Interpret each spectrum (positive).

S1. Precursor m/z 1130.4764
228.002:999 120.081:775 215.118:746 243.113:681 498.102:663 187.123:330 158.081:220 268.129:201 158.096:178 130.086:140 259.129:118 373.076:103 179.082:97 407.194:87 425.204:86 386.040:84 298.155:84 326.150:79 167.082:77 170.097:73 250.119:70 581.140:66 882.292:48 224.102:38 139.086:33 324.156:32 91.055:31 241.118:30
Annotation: Fragments with one fitting formula: 170.097 C12H12N+, 167.082 C8H11N2O2+, 130.086 C6H12NO2+, 120.081 C8H10N+. Often a marker: 120.081 (phenylalanine immonium); isomers are possible. It comes off at 8.0 min.

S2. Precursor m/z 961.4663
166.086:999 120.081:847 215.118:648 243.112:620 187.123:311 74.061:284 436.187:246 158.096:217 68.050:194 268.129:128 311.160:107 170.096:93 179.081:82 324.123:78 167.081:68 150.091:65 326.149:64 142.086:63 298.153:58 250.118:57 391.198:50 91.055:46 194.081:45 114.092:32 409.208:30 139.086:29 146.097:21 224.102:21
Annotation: Fragments with one fitting formula: 158.096 C11H12N+, 142.086 C7H12NO2+, 120.081 C8H10N+, 74.061 C3H8NO+, 68.050 C4H6N+. Often a marker: 120.081 (phenylalanine immonium); isomers are possible. It comes off at 8.0 min.

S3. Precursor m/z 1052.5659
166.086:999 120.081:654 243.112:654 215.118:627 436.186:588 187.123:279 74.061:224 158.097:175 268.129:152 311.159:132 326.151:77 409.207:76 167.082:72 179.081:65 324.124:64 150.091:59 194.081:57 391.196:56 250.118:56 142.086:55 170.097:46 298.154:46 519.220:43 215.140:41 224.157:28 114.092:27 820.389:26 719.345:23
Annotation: Fragments with one fitting formula: 167.082 C8H11N2O2+, 158.097 C11H12N+, 150.091 C9H12NO+, 142.086 C7H12NO2+, 120.081 C8H10N+, 74.061 C3H8NO+. Often a marker: 120.081 (phenylalanine immonium); isomers are possible. It comes off at 8.1 min.

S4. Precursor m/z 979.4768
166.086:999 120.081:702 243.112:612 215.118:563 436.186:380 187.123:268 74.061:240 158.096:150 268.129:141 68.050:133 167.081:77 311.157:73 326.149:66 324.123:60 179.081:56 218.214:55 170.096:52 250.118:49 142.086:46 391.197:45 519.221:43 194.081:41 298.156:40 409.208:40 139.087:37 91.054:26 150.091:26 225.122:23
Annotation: Fragments with one fitting formula: 120.081 C8H10N+, 74.061 C3H8NO+, 68.050 C4H6N+. Often a marker: 120.081 (phenylalanine immonium); isomers are possible. It comes off at 8.1 min.

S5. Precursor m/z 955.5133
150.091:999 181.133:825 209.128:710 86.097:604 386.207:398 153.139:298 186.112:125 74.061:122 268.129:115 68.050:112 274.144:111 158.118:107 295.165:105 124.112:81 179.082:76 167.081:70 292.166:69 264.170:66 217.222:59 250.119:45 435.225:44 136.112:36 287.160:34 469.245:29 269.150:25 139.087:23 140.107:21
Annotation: Fragments with one fitting formula: 158.118 C8H16NO2+, 153.139 C9H17N2+, 150.091 C9H12NO+, 124.112 C8H14N+, 86.097 C5H12N+, 74.061 C3H8NO+, 68.050 C4H6N+. Often a marker: 86.097 (leucine or isoleucine immonium); isomers are possible. It comes off at 8.1 min.

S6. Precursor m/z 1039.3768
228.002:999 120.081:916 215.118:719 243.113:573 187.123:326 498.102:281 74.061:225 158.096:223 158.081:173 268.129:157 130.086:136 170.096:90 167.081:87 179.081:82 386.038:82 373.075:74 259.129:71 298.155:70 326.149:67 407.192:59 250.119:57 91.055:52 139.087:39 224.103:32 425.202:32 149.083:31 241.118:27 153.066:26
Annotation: Fragments with one fitting formula: 167.081 C8H11N2O2+, 158.096 C11H12N+, 158.081 C7H12NO3+, 130.086 C6H12NO2+, 120.081 C8H10N+, 91.055 C7H7+, 74.061 C3H8NO+. Often a marker: 120.081 (phenylalanine immonium); isomers are possible. It comes off at 8.1 min.

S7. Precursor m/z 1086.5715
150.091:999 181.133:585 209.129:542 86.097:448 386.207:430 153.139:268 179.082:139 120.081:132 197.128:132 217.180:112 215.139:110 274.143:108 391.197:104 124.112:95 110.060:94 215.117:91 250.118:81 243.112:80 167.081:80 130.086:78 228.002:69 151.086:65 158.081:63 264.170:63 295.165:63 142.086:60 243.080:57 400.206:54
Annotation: Fragments with one fitting formula: 153.139 C9H17N2+, 150.091 C9H12NO+, 124.112 C8H14N+, 120.081 C8H10N+, 86.097 C5H12N+. Often a marker: 86.097 (leucine or isoleucine immonium); isomers are possible. It comes off at 8.1 min.

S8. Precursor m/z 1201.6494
150.091:999[C9H12NO+] 140.107:983[C8H14NO+] 168.102:794[C9H14NO2+] 243.113:615[C14H15N2O2+] 420.191:568 120.081:507[C8H10N+] 215.118:496[C13H15N2O+] 334.176:244[C15H22N6O3+•] 1183.639:237 187.123:226[C12H15N2+] 251.139:200[C11H17N5O2+•] 223.144:141[C12H19N2O2+] 158.096:110[C11H12N+] 352.186:85 84.081:77[C5H10N+] 998.533:77[C51H76N5O15+] 462.271:69[C22H40NO9+] 436.243:67[C18H30N9O4+] 730.386:57 181.097:55[C9H13N2O2+] 881.450:54[C52H65O12+] 764.448:49 170.096:47[C12H12N+] 219.265:41 129.103:39 308.129:37 324.192:36 295.166:36
Annotation: Best ion formula, uncertain: C61H89N10O15+. Estimated probability 0.52. It comes off at 8.1 min.

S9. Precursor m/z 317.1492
285.123:999[C16H17N2O3+ (loss of CH4O)] 257.128:986[C15H17N2O2+ (loss of C2H4O2)] 243.113:280[C14H15N2O2+ (loss of C3H6O2)] 229.133:186[C14H17N2O+ (loss of C3H4O3)] 212.107:80[C14H14NO+] 240.102:58[C15H14NO2+ (loss of C2H7NO2)] 215.082:56[C12H11N2O2+] 228.089:53 229.098:50[C13H13N2O2+ (loss of C4H8O2)] 214.122:46 242.105:40 303.333:33 138.092:32 67.055:30 317.149:27[C17H21N2O4+ precursor] 148.039:26 120.045:21
Annotation: C17H21N2O4+; most likely C17H20N2O4 as [M+H]+. No structure assigned. Estimated probability 0.83. It comes off at 8.1 min.

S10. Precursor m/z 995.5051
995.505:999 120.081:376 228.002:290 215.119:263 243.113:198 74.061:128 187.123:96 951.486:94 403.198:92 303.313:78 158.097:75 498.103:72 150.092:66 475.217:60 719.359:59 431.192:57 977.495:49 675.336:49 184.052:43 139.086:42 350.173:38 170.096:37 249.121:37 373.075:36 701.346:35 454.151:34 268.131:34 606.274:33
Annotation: Fragments with one fitting formula: 158.097 C11H12N+, 150.092 C9H12NO+, 120.081 C8H10N+, 74.061 C3H8NO+. Often a marker: 120.081 (phenylalanine immonium); isomers are possible. It comes off at 8.1 min.

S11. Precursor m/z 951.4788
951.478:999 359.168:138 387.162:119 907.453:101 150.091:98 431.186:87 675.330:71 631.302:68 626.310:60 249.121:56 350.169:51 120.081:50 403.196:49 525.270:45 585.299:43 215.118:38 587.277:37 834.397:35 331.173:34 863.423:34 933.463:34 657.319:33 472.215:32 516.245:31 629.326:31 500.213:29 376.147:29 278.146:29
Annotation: Fragments with one fitting formula: 150.091 C9H12NO+, 120.081 C8H10N+. Often a marker: 120.081 (phenylalanine immonium); isomers are possible. It comes off at 8.1 min.

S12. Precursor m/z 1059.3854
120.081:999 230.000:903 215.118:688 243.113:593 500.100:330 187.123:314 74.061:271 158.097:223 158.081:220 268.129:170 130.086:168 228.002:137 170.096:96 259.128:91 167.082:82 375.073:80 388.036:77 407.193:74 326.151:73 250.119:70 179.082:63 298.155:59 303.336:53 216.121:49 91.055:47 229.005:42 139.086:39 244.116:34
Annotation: Fragments with one fitting formula: 170.096 C12H12N+, 167.082 C8H11N2O2+, 158.097 C11H12N+, 158.081 C7H12NO3+, 130.086 C6H12NO2+, 120.081 C8H10N+, 74.061 C3H8NO+. Often a marker: 120.081 (phenylalanine immonium); isomers are possible. It comes off at 8.1 min.

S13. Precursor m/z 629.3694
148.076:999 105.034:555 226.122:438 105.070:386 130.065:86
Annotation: Candidate ion formulas, none certain: C37H49N4O5+ (score 0.13, explains 95%). Fragments with one fitting formula: 148.076 C9H10NO+, 130.065 C9H8N+, 105.070 C8H9+. It comes off at 8.1 min.

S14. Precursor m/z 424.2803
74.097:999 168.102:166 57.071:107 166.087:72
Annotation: Candidate ion formulas, none certain: C22H38N3O5+ (score 0.81, explains 79%). If right, neutral C22H37N3O5, [M+H]+. Under C22H38N3O5+: main product ions: 168.102 C9H14NO2+, 166.087 C9H12NO2+, 74.097 C4H12N+, 57.071 C4H9+. It comes off at 8.1 min.

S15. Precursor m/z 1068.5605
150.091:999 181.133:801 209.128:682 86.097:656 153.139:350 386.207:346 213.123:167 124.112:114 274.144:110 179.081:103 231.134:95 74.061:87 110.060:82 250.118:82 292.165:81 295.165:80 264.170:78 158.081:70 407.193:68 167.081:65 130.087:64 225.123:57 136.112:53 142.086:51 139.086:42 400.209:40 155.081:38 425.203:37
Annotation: Fragments with one fitting formula: 158.081 C7H12NO3+, 153.139 C9H17N2+, 150.091 C9H12NO+, 136.112 C9H14N+, 130.087 C6H12NO2+, 124.112 C8H14N+, 110.060 C6H8NO+, 86.097 C5H12N+, 74.061 C3H8NO+. Often a marker: 86.097 (leucine or isoleucine immonium); isomers are possible. It comes off at 8.2 min.

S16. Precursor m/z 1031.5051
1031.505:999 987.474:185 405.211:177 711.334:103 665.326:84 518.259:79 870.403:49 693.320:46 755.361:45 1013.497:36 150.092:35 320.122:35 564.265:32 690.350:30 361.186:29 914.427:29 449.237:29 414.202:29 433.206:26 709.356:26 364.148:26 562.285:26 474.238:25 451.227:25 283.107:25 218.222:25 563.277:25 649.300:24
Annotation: Neutral losses: H2O to 1013.497. Fragments with one fitting formula: 150.092 C9H12NO+. It comes off at 8.2 min.

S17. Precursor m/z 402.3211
74.097:999[C4H12N+] 105.070:112[C8H9+] 303.336:99 57.071:73[C4H9+] 156.897:47 309.044:35
Annotation: Best ion formula, uncertain: C22H44NO5+. Estimated probability 0.76. It comes off at 8.2 min.

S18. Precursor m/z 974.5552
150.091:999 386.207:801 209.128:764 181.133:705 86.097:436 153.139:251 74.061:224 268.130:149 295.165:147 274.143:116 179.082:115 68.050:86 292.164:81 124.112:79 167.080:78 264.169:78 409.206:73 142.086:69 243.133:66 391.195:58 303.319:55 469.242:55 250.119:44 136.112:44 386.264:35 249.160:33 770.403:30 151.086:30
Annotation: Fragments with one fitting formula: 150.091 C9H12NO+, 124.112 C8H14N+, 86.097 C5H12N+, 74.061 C3H8NO+, 68.050 C4H6N+. Often a marker: 86.097 (leucine or isoleucine immonium); isomers are possible. It comes off at 8.2 min.

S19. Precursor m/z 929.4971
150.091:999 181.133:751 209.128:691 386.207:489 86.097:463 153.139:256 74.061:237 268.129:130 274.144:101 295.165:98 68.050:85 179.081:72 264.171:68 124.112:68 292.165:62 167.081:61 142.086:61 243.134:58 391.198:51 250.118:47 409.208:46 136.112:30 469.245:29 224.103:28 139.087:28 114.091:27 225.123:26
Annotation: Fragments with one fitting formula: 153.139 C9H17N2+, 150.091 C9H12NO+, 142.086 C7H12NO2+, 124.112 C8H14N+, 86.097 C5H12N+, 74.061 C3H8NO+, 68.050 C4H6N+. Often a marker: 86.097 (leucine or isoleucine immonium); isomers are possible. It comes off at 8.2 min.

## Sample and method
Organism or sample type: Rivularia sp.
Acquired on: Q Exactive HF
Material: cyanobacterial biofilm crude extract
Study: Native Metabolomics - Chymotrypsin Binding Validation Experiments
